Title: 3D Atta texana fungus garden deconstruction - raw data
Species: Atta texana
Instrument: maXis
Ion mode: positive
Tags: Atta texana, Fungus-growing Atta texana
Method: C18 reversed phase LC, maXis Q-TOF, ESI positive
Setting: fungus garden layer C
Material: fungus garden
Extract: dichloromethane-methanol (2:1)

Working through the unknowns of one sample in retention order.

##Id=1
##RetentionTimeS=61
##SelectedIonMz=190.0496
116.049 | 13% C8H6N+ loss of C2H2O3
134.060 | 3%
144.044 | 16% C9H6NO+ loss of CH2O2
145.048 | 2%
162.055 | 100% C9H8NO2+ loss of CO
163.057 | 11%
190.049 | 3% C10H8NO3+ precursor
Assignment: Likely Kynurenic acid, O=C(O)c1cc(=O)c2ccccc2[nH]1 (C10H7NO3, [M+H]+). Likely class: Quinolines and derivatives.
Ranked candidates for C10H7NO3 [M+H]+: Kynurenic acid, O=C(O)c1cc(=O)c2ccccc2[nH]1: 0.80; 8-hydroxy-2-quinolinecarboxylic acid, O=C(O)c1ccc2cccc(O)c2n1: 0.05; not listed: 0.15

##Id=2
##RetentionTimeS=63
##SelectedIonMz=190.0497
116.050 | 16% C8H6N+ loss of C2H2O3
134.061 | 3%
144.045 | 15% C9H6NO+ loss of CH2O2
162.055 | 100% C9H8NO2+ loss of CO
163.058 | 11%
190.051 | 3% C10H8NO3+ precursor
Assignment: Likely Kynurenic acid, O=C(O)c1cc(=O)c2ccccc2[nH]1 (C10H7NO3, [M+H]+). Likely class: Quinolines and derivatives.
Ranked candidates for C10H7NO3 [M+H]+: Kynurenic acid, O=C(O)c1cc(=O)c2ccccc2[nH]1: 0.80; 8-hydroxy-2-quinolinecarboxylic acid, O=C(O)c1ccc2cccc(O)c2n1: 0.05; not listed: 0.15

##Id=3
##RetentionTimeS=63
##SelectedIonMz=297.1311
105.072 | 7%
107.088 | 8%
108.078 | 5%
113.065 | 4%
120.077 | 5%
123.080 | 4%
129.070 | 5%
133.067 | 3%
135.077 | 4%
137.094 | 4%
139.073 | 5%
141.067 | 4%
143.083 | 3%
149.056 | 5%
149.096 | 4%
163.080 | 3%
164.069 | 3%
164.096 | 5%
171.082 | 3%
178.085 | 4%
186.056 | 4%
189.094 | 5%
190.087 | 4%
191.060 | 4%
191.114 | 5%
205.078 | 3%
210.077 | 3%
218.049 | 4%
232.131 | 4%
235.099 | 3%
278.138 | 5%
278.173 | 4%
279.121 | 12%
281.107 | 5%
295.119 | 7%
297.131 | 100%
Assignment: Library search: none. Formula: undetermined. Mass differences fit H2O to 279.121. By mass alone: 129.070 C10H9+, 123.080 C8H11O+.

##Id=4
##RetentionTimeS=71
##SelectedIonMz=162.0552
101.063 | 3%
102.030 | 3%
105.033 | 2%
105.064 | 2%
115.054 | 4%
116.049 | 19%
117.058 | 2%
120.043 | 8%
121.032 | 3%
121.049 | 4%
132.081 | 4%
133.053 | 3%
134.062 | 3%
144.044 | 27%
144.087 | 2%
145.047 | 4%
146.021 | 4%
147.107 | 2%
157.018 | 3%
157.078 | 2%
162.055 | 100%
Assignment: Composition C9H8NO2+; not identified further. A better scan would help confirm this.

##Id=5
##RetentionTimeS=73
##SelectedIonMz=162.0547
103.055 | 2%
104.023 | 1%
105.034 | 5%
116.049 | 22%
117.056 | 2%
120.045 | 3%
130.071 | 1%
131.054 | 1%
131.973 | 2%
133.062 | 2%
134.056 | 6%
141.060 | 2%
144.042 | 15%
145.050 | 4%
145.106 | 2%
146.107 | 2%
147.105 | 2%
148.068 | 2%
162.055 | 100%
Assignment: Composition C9H8NO2+; not identified further. A better scan would help confirm this.

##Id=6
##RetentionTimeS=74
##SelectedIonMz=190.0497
116.049 | 15% C8H6N+ loss of C2H2O3
134.060 | 3%
144.044 | 17% C9H6NO+ loss of CH2O2
145.047 | 2%
162.054 | 100% C9H8NO2+ loss of CO
163.058 | 12%
Assignment: Likely Kynurenic acid, O=C(O)c1cc(=O)c2ccccc2[nH]1 (C10H7NO3, [M+H]+). Likely class: Quinolines and derivatives.
Ranked candidates for C10H7NO3 [M+H]+: Kynurenic acid, O=C(O)c1cc(=O)c2ccccc2[nH]1: 0.80; 8-hydroxy-2-quinolinecarboxylic acid, O=C(O)c1ccc2cccc(O)c2n1: 0.05; not listed: 0.15

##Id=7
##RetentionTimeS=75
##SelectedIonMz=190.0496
116.049 | 14% C8H6N+ loss of C2H2O3
134.060 | 3%
144.044 | 16% C9H6NO+ loss of CH2O2
162.055 | 100% C9H8NO2+ loss of CO
163.058 | 12%
Assignment: Likely Kynurenic acid, O=C(O)c1cc(=O)c2ccccc2[nH]1 (C10H7NO3, [M+H]+). Likely class: Quinolines and derivatives.
Ranked candidates for C10H7NO3 [M+H]+: Kynurenic acid, O=C(O)c1cc(=O)c2ccccc2[nH]1: 0.80; 8-hydroxy-2-quinolinecarboxylic acid, O=C(O)c1ccc2cccc(O)c2n1: 0.05; not listed: 0.15

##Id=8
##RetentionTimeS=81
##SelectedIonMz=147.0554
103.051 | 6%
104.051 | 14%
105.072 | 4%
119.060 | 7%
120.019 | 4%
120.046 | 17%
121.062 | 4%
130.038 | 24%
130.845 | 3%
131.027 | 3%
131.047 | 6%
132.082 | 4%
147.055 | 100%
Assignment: Tentative composition C8H7N2O+.

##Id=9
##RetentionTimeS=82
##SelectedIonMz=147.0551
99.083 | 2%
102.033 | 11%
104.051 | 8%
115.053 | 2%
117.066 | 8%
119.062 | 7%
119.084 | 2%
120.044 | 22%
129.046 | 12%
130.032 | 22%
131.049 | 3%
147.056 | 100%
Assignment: Tentative composition C8H7N2O+. A better scan would help confirm this.

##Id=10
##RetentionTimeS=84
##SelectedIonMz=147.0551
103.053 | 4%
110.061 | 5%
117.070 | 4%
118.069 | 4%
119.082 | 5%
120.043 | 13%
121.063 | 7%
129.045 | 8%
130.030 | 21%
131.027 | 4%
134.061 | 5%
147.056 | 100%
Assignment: Ion C8H7N2O+, likely [M+H]+ of C8H6N2O; structure open.

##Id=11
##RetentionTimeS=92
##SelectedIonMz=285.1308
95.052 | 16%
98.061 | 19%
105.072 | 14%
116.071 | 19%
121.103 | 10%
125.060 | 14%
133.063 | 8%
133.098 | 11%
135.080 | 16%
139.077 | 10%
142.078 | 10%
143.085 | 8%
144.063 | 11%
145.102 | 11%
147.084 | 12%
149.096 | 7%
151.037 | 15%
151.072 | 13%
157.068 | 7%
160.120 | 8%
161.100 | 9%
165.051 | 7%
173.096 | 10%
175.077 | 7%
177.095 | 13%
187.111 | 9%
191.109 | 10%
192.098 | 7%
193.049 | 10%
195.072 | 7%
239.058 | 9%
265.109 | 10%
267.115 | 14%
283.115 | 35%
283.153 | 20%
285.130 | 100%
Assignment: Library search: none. Formula: undetermined. By mass alone: 143.085 C11H11+, 116.071 C5H10NO2+.

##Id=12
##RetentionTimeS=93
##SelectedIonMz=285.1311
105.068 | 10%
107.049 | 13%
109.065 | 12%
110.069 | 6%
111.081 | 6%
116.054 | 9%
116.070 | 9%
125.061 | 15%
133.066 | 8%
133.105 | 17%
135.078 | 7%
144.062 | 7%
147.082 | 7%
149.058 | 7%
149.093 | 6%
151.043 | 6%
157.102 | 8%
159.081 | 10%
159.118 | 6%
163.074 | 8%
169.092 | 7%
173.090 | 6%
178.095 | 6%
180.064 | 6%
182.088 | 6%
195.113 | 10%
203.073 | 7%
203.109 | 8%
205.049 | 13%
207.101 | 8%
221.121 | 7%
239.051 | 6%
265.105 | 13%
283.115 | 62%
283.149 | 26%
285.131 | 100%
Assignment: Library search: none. Formula: undetermined. Mass differences fit C6H12O6 to 105.068. By mass alone: 157.102 C12H13+, 116.070 C5H10NO2+, 111.081 C7H11O+, 109.065 C7H9O+, 107.049 C7H7O+.

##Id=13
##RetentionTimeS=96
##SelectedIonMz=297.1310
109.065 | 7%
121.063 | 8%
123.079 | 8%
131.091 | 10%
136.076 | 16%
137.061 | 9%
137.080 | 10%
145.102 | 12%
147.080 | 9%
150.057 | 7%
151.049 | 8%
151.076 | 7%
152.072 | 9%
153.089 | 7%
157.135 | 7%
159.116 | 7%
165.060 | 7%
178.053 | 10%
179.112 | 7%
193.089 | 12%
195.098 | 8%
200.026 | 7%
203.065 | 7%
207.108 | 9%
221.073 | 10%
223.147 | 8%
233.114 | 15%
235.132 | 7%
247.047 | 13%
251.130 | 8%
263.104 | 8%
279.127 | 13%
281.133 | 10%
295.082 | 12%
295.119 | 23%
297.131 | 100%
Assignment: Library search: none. Formula: undetermined.

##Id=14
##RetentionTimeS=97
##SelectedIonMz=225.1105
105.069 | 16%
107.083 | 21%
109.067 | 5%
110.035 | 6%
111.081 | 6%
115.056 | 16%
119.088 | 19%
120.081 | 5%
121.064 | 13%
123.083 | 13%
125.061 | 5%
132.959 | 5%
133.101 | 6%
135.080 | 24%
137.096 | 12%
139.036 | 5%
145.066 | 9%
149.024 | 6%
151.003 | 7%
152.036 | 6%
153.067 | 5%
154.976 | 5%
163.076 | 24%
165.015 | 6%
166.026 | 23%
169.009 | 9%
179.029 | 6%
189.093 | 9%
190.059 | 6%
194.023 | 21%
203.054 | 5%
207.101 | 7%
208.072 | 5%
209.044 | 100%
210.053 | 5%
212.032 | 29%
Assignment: Tentative composition C12H17O4+. This spectrum alone may not be enough to confirm it. Some main peaks are unassigned, so the spectrum may be mixed.

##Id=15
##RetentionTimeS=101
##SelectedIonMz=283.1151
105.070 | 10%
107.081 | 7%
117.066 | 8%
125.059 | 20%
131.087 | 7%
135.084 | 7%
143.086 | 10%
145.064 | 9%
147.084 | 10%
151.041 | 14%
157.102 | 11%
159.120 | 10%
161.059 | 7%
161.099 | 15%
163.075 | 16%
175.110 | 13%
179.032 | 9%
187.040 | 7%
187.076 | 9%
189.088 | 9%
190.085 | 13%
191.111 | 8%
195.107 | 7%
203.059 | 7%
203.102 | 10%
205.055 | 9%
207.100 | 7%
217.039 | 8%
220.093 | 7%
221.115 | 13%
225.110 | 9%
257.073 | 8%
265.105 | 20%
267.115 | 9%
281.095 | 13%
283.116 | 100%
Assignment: Tentative composition C12H20NaO6+.

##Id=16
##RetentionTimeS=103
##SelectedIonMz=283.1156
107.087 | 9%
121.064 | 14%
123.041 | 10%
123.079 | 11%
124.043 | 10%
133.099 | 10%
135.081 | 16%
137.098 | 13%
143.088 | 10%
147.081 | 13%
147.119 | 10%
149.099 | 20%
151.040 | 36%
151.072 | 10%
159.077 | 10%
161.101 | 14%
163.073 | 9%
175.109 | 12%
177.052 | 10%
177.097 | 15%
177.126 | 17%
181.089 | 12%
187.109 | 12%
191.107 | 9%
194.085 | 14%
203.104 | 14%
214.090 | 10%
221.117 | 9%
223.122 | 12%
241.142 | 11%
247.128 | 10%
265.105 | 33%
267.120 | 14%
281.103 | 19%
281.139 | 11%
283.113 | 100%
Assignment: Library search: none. Formula: undetermined. Mass differences fit H2O to 265.105, C6H10O5 to 121.064.
